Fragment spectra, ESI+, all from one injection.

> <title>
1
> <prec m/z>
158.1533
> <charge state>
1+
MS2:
53.9382;0.05,
57.0693;0.33 (C4H9+),
58.9441;0.02,
67.0520;0.03,
102.0911;0.53 (C5H12NO+ (C4H8 lost)),
136.0715;0.01,
146.0215;0.01,
158.1534;1.00 (C9H20NO+ precursor)
Result: Ion formula probably C9H20NO+. A better scan would help confirm this. Estimated probability 0.78. It comes off at 13.0 min.
Structure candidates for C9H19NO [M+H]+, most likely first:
  N,N-dibutylformamide, CCCCN(C=O)CCCC 0.31
  N-tert-butyl-2,2-dimethylpropanamide, CC(C)(C)NC(=O)C(C)(C)C 0.09
  other 0.60

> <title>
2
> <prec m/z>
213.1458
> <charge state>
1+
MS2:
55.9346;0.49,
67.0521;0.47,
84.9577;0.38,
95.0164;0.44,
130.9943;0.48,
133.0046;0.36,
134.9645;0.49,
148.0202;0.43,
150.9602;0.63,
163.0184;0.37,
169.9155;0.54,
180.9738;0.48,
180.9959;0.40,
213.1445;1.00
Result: No confident match or formula. It comes off at 12.9 min.

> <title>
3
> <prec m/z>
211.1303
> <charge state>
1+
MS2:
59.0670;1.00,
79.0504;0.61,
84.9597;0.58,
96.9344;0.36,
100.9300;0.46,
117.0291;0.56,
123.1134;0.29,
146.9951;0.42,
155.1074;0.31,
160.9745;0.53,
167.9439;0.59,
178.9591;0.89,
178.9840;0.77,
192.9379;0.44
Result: No annotation. It comes off at 12.8 min.

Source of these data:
Mass spectrometer: 6545 Q-TOF LC/MS
Run type: blank
Data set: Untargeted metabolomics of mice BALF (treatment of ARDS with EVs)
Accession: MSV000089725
